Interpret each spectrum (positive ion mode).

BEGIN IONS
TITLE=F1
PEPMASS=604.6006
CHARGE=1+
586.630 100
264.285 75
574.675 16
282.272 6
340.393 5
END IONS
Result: The ion is C40H78NO2+. A better scan would help confirm this. Much of the strong signal is not assigned to this ion. RT = 1488 s

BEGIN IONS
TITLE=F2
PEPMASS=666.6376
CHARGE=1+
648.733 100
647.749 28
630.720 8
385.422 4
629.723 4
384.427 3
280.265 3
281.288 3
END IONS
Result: Tentative composition C42H84NO4+. Much of the strong signal is not assigned to this ion. RT = 1460 s

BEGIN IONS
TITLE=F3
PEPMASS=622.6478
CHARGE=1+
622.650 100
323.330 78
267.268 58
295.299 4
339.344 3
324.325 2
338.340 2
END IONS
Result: Tentative composition C41H84NO2+. RT = 1478 s.
Assigned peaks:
  267.268 C18H35O+
  295.299 C20H39O+
  323.330 C22H43O+
  622.650 C41H84NO2+ precursor

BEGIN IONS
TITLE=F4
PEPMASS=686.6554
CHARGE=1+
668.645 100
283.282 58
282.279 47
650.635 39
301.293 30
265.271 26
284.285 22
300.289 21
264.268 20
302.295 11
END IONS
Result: Tentative composition C42H86NO5+. The selected precursor is its M+2 isotope peak. RT = 1484 s

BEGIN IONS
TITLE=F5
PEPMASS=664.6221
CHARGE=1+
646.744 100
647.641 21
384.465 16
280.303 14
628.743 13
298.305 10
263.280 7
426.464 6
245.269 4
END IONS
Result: The ion is C42H82NO4+. A better scan would help confirm this. Much of the strong signal is not assigned to this ion. RT = 1461 s

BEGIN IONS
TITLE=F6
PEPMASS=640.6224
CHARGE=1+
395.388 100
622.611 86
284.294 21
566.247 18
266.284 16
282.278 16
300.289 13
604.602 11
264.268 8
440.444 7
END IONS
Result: Ion C40H82NO4+, likely [M+H]+ of C40H81NO4; structure open. Class: Sphingolipids. RT = 1484 s.
Assigned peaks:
  264.268 C18H34N+
  266.284 C18H36N+
  282.278 C18H36NO+
  284.294 C18H38NO+
  300.289 C18H38NO2+
  395.388 C26H51O2+
  440.444 C28H58NO2+
  604.602 C40H78NO2+ (loss of 2 H2O)
  622.611 C40H80NO3+ (loss of H2O)

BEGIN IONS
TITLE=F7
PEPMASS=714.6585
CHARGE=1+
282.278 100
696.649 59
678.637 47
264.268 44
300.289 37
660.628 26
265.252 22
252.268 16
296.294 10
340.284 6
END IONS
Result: Tentatively the lipid Cer 43:0;O5 (C43H87NO6, [M+H]+). RT = 1480 s.
Assigned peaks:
  252.268 C17H34N+
  264.268 C18H34N+
  265.252 C18H33O+
  282.278 C18H36NO+
  296.294 C19H38NO+
  300.289 C18H38NO2+
  340.284 C20H38NO3+
  660.628 C43H82NO3+ (loss of 3 H2O)
  678.637 C43H84NO4+ (loss of 2 H2O)
  696.649 C43H86NO5+ (loss of H2O)

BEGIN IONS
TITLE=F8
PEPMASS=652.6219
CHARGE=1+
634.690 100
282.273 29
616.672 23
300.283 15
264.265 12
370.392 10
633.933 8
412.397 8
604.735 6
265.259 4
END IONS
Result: Tentative composition C41H82NO4+. A better scan would help confirm this. Much of the strong signal is not assigned to this ion. RT = 1465 s

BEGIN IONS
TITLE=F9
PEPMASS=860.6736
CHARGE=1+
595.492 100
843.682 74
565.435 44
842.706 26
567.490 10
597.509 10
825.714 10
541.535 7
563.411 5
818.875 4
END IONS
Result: Tentative composition C55H90NO6+. RT = 1497 s.
Assigned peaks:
  541.535 C38H69O+
  565.435 C33H59NO6+•
  567.490 C42H63+
  595.492 C36H67O6+
  597.509 C36H69O6+

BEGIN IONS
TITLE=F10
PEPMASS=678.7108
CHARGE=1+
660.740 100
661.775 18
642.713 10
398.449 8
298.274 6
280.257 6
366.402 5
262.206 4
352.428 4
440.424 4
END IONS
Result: Likely inorganic or metal-containing ion. A better scan would help confirm this. RT = 1497 s

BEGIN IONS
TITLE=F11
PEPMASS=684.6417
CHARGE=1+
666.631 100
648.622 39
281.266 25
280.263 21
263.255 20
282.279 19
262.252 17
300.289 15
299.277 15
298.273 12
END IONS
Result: Neutral losses: H2O to 666.631, 2 H2O to 648.622. No confident formula. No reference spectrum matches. RT = 1460 s

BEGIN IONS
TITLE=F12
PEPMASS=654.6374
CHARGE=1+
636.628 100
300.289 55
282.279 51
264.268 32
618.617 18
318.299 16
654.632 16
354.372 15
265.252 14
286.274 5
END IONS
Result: Probably Cer 41:0;O3, C41H83NO4, as [M+H]+. RT = 1489 s.
Assigned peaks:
  264.268 C18H34N+
  265.252 C18H33O+
  282.279 C18H36NO+
  286.274 C17H36NO2+
  300.289 C18H38NO2+
  318.299 C18H40NO3+
  354.372 C23H48NO+
  618.617 C41H80NO2+ (loss of 2 H2O)
  636.628 C41H82NO3+ (loss of H2O)
  654.632 C41H84NO4+ precursor

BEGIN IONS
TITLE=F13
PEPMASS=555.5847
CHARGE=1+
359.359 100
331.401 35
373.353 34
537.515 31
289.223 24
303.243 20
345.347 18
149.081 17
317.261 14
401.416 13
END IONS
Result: The ion is C40H75+. A better scan would help confirm this. Much of the strong signal is not assigned to this ion. RT = 1477 s

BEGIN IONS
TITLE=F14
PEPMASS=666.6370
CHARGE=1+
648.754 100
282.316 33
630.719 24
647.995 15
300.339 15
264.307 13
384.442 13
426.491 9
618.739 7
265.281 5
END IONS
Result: Tentative composition C42H84NO4+. Much of the strong signal is not assigned to this ion. RT = 1501 s

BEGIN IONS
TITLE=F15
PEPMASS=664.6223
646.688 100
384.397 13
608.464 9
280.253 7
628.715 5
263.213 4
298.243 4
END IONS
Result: The ion is C42H82NO4+. A better scan would help confirm this. Much of the strong signal is not assigned to this ion. RT = 1491 s

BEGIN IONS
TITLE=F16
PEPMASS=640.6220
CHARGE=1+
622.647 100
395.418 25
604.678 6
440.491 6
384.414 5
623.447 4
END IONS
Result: The ion is C40H82NO4+. A better scan would help confirm this. Much of the strong signal is not assigned to this ion. RT = 1473 s

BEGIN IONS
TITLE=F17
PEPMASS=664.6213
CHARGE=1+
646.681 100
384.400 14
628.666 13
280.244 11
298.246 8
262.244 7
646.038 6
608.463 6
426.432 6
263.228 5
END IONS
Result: The ion is C42H82NO4+. A better scan would help confirm this. Much of the strong signal is not assigned to this ion. RT = 1471 s

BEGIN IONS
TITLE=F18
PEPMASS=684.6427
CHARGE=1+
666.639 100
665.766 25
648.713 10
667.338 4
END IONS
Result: Likely inorganic or metal-containing ion. RT = 1478 s

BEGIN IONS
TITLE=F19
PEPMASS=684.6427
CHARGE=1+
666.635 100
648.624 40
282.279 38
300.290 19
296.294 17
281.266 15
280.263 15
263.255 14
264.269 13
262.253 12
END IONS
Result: Neutral losses: H2O to 666.635, 2 H2O to 648.624. No confident formula. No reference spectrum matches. RT = 1478 s

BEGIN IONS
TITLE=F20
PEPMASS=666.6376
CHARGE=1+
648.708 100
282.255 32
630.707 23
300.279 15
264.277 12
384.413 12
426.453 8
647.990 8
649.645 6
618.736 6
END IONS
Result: Tentative composition C42H84NO4+. A better scan would help confirm this. Much of the strong signal is not assigned to this ion. RT = 1491 s

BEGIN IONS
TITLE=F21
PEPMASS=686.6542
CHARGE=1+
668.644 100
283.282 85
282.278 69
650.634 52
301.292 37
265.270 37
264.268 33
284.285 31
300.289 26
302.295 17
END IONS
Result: Tentative composition C42H86NO5+. The selected precursor is its M+2 isotope peak. RT = 1493 s

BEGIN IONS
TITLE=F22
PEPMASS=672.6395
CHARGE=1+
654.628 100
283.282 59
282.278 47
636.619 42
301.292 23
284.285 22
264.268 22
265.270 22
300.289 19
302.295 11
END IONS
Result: Tentative composition C41H84NO5+. The selected precursor is its M+2 isotope peak. RT = 1469 s

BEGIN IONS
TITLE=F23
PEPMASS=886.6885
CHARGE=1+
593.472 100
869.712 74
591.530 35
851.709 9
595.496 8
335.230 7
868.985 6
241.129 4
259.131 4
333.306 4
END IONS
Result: Tentative composition C57H92NO6+. RT = 1493 s

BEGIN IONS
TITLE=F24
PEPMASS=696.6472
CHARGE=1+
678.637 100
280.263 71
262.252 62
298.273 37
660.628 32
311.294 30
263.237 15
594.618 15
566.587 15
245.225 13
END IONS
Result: Ion C43H86NO5+, likely [M+H]+ of C43H85NO5; structure open. RT = 1485 s.
Assigned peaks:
  245.225 C18H29+
  262.252 C18H32N+
  263.237 C18H31O+
  280.263 C18H34NO+
  298.273 C18H36NO2+
  311.294 C20H39O2+
  566.587 C37H76NO2+
  594.618 C39H80NO2+
  660.628 C43H82NO3+ (loss of 2 H2O)
  678.637 C43H84NO4+ (loss of H2O)

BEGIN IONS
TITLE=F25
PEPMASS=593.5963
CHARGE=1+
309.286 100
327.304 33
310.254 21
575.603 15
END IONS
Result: The ion is C38H77N2O2+. A better scan would help confirm this. Much of the strong signal is not assigned to this ion. RT = 1463 s

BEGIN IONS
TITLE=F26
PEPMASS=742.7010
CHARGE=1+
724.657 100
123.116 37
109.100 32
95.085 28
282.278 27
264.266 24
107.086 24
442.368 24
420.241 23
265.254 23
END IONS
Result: Small ions: 123.116 C9H15+, 109.100 C8H13+, 107.086 C8H11+, 95.085 C7H11+. No confident formula. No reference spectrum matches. RT = 1491 s

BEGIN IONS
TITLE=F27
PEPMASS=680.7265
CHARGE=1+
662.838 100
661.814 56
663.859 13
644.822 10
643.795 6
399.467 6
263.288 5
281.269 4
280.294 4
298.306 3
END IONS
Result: Likely inorganic or metal-containing ion. RT = 1492 s

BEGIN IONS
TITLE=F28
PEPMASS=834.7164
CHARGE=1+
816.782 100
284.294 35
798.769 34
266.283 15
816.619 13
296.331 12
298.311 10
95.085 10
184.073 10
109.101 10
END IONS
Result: Small ions: 109.101 C8H13+, 95.085 C7H11+. No confident formula. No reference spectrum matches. RT = 1499 s

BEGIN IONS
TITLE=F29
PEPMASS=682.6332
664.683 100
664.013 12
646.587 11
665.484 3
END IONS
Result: Tentative composition C42H84NO5+. Much of the strong signal is not assigned to this ion. RT = 1499 s

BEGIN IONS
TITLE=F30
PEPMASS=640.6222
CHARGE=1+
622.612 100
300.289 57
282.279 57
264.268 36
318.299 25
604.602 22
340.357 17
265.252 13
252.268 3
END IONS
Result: Probably Cer 40:0;O3, C40H81NO4, as [M+H]+. RT = 1460 s.
Assigned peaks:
  264.268 C18H34N+
  265.252 C18H33O+
  282.279 C18H36NO+
  300.289 C18H38NO2+
  318.299 C18H40NO3+
  340.357 C22H46NO+
  604.602 C40H78NO2+ (loss of 2 H2O)
  622.612 C40H80NO3+ (loss of H2O)

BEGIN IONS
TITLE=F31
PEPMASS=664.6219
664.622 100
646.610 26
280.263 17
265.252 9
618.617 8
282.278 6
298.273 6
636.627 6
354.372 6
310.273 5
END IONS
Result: Probably Cer 42:2;O3, C42H81NO4, as [M+H]+. RT = 1501 s.
Assigned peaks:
  265.252 C18H33O+
  280.263 C18H34NO+
  282.278 C18H36NO+
  298.273 C18H36NO2+
  310.273 C19H36NO2+
  354.372 C23H48NO+
  618.617 C41H80NO2+ (loss of CH2O2)
  636.627 C41H82NO3+ (loss of CO)
  646.610 C42H80NO3+ (loss of H2O)
  664.622 C42H82NO4+ precursor

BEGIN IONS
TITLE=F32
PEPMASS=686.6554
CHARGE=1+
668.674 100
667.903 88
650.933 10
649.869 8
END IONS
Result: Tentative composition C42H86NO5+. The selected precursor is its M+2 isotope peak. RT = 1484 s

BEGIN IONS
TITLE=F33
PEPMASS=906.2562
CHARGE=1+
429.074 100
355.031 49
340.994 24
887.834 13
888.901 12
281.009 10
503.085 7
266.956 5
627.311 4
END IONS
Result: Likely siloxane background ion. A better scan would help confirm this. RT = 1463 s

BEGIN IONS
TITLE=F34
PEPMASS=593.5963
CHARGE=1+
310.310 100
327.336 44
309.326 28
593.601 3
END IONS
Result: [M+H]+ of C38H76N2O2; probably CCCCCCCCCCCCCCCCCC(=O)NCCNC(=O)CCCCCCCCCCCCCCCCC or a near isomer. Class: Fatty Acyls. RT = 1462 s.
Possible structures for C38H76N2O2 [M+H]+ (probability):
  CCCCCCCCCCCCCCCCCC(=O)NCCNC(=O)CCCCCCCCCCCCCCCCC, p=75%
  none of these, p=25%
Assigned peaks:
  309.326 C20H41N2+
  310.310 C20H40NO+
  327.336 C20H43N2O+
  593.601 C38H77N2O2+ precursor

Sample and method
Source given for the study: soil microbial community
MS platform: LTQ Orbitrap Velos Pro
Method: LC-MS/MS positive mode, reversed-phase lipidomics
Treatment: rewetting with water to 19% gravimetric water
Material: arid grassland soil
Time: 180 min after wet-up
Project: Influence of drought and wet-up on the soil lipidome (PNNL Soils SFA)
